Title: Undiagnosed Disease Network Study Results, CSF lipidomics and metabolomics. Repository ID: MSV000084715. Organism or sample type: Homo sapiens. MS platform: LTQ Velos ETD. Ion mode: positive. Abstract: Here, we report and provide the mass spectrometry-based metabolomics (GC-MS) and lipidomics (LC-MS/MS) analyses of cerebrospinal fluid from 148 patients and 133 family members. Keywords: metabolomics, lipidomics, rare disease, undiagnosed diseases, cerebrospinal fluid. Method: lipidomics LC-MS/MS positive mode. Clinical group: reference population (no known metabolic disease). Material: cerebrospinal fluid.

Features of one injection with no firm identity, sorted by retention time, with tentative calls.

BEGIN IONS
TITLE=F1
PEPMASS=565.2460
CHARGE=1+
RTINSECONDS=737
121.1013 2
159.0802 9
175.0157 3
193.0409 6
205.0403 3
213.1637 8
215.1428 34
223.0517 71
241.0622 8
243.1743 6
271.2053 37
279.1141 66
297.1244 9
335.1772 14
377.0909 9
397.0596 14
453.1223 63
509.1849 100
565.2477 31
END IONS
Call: Best ion formula, uncertain: C29H43O7P2+.
Fragment ions: 159.0802: C11H11O+; 213.1637: C16H21+; 215.1428: C15H19O+; 223.0517: C11H12O3P+; 241.0622: C11H14O4P+; 243.1743: C17H23O+; 271.2053: C19H27O+; 279.1141: C15H20O3P+; 297.1244: C15H22O4P+; 335.1772: C19H28O3P+; 377.0909: C15H23O7P2+; 397.0596: C17H19O7P2+; 453.1223: C21H27O7P2+; 509.1849: C25H35O7P2+; 565.2477: precursor

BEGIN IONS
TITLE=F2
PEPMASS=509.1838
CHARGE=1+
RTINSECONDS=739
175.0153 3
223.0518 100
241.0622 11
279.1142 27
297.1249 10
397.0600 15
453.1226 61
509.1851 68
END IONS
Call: Reads as metal adduct ion.

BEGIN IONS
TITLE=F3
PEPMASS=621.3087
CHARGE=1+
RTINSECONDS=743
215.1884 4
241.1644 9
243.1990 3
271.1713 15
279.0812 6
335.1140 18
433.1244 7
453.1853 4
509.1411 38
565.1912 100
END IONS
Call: The ion is C33H51O7P2+. A better scan would help confirm this. Some main peaks are unassigned, so the spectrum may be mixed.

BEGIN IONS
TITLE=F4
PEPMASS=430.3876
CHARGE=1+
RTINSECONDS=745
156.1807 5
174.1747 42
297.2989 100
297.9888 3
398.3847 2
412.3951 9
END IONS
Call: The ion is C25H52NO4+. A better scan would help confirm this.

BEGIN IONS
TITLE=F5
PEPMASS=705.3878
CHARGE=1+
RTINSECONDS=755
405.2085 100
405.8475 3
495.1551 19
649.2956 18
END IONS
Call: Tentative formulas, best first: C44H53N2O6+, score 0.10. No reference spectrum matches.

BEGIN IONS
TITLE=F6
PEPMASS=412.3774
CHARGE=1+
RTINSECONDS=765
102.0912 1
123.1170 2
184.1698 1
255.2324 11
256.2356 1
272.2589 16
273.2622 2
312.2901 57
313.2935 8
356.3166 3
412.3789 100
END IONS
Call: Likely formula C25H49NO3 ([M+H]+, ion C25H50NO3+). Likely class: Fatty Acyls.
Fragment ions: 255.2324: C16H31O2+; 272.2589: C16H34NO2+; 312.2901: C19H38NO2+; 412.3789: precursor
Ranked candidates for C25H49NO3 [M+H]+: 0.18 CCCCCCCCCCCCCC(=O)OCCN1C(C)(C)CC(O)CC1(C)C (in silico); 0.82 something else

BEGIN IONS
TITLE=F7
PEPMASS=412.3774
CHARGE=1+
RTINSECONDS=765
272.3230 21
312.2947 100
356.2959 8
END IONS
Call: The ion is C25H50NO3+. A better scan would help confirm this. Some main peaks are unassigned, so the spectrum may be mixed.

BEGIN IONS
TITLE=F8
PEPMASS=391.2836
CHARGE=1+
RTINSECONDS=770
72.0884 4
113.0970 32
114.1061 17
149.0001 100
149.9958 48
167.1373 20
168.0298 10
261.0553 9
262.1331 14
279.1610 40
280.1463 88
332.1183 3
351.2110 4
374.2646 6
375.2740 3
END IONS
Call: Best ion formula, uncertain: C24H39O4+. A better scan would help confirm this. Some main peaks are unassigned, so the spectrum may be mixed.

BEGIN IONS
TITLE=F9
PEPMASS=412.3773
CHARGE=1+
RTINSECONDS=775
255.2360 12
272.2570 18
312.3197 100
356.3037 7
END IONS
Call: Best ion formula, uncertain: C25H50NO3+. Some main peaks are unassigned, so the spectrum may be mixed.

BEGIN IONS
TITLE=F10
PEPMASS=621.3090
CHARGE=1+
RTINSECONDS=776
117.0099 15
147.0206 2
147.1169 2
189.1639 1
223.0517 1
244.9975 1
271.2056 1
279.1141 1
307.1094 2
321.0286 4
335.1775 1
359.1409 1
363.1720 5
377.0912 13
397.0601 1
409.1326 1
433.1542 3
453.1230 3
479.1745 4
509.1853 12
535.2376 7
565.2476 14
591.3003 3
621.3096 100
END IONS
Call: Likely formula C33H50O7P2 ([M+H]+, ion C33H51O7P2+). A better scan would help confirm this.
Fragment ions: 147.0206: C5H8O3P+; 147.1169: C11H15+; 244.9975: C5H11O7P2+; 271.2056: C19H27O+; 279.1141: C15H20O3P+; 307.1094: C16H20O4P+; 321.0286: C11H15O7P2+; 359.1409: C20H24O4P+; 363.1720: C20H28O4P+; 377.0912: C15H23O7P2+; 397.0601: C17H19O7P2+; 433.1542: C19H31O7P2+; 453.1230: C21H27O7P2+; 479.1745: C24H33O6P2+; 509.1853: C25H35O7P2+; 535.2376: C28H41O6P2+; 565.2476: C29H43O7P2+; 591.3003: C32H49O6P2+; 621.3096: precursor
Ranked candidates for C33H50O7P2 [M+H]+: 0.29 CC(C)(C)c1ccc(OP2OCC3(CO2)COP(=O)(Oc2ccc(C(C)(C)C)cc2C(C)(C)C)OC3)c(C(C)(C)C)c1; 0.03 CC(C)(C)c1ccc(OP2(=O)OCC3(CO2)COP(=O)(c2ccc(C(C)(C)C)cc2C(C)(C)C)OC3)c(C(C)(C)C)c1 (in silico); 0.68 something else

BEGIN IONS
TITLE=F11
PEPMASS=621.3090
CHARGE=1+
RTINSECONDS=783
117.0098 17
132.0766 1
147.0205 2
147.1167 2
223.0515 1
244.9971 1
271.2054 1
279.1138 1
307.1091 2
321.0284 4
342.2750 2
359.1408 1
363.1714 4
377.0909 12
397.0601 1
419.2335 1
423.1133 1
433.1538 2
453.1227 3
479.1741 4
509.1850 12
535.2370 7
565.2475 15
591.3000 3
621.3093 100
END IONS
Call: Likely formula C33H50O7P2 ([M+H]+, ion C33H51O7P2+). A better scan would help confirm this.
Fragment ions: 147.0205: C5H8O3P+; 147.1167: C11H15+; 279.1138: C15H20O3P+; 307.1091: C16H20O4P+; 321.0284: C11H15O7P2+; 359.1408: C20H24O4P+; 363.1714: C20H28O4P+; 377.0909: C15H23O7P2+; 397.0601: C17H19O7P2+; 433.1538: C19H31O7P2+; 453.1227: C21H27O7P2+; 479.1741: C24H33O6P2+; 509.1850: C25H35O7P2+; 535.2370: C28H41O6P2+; 565.2475: C29H43O7P2+; 591.3000: C32H49O6P2+; 621.3093: precursor
Ranked candidates for C33H50O7P2 [M+H]+: 0.29 CC(C)(C)c1ccc(OP2OCC3(CO2)COP(=O)(Oc2ccc(C(C)(C)C)cc2C(C)(C)C)OC3)c(C(C)(C)C)c1; 0.03 CC(C)(C)c1ccc(OP2(=O)OCC3(CO2)COP(=O)(c2ccc(C(C)(C)C)cc2C(C)(C)C)OC3)c(C(C)(C)C)c1 (in silico); 0.68 something else

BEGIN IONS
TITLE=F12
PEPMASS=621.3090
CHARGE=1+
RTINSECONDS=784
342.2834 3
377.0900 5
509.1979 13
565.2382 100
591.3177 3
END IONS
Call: The ion is C33H51O7P2+. A better scan would help confirm this. Some main peaks are unassigned, so the spectrum may be mixed.

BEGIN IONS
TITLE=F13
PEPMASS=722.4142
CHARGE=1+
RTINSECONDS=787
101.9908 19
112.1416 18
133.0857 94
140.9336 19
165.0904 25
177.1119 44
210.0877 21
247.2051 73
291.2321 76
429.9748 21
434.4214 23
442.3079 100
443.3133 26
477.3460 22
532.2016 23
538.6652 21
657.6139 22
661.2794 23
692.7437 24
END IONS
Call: By mass alone: 133.0857 C6H13O3+. Tentative formulas, best first: C44H56N3O6+, score 0.15. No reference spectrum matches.

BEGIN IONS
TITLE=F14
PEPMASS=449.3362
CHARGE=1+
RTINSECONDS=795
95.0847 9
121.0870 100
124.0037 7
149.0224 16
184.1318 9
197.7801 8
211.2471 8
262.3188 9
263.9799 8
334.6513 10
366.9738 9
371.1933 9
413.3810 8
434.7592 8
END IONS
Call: The ion is C26H45N2O4+. A better scan would help confirm this.

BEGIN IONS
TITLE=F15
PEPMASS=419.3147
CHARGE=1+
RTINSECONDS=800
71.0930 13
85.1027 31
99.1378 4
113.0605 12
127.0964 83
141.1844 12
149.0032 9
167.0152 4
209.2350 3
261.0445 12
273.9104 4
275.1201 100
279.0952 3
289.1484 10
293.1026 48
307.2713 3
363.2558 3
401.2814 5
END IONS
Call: The ion is C26H43O4+. A better scan would help confirm this. Some main peaks are unassigned, so the spectrum may be mixed.

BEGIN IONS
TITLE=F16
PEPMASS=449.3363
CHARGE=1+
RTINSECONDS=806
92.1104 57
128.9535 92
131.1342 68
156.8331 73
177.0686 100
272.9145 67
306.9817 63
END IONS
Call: Best ion formula, uncertain: C26H45N2O4+. A better scan would help confirm this.
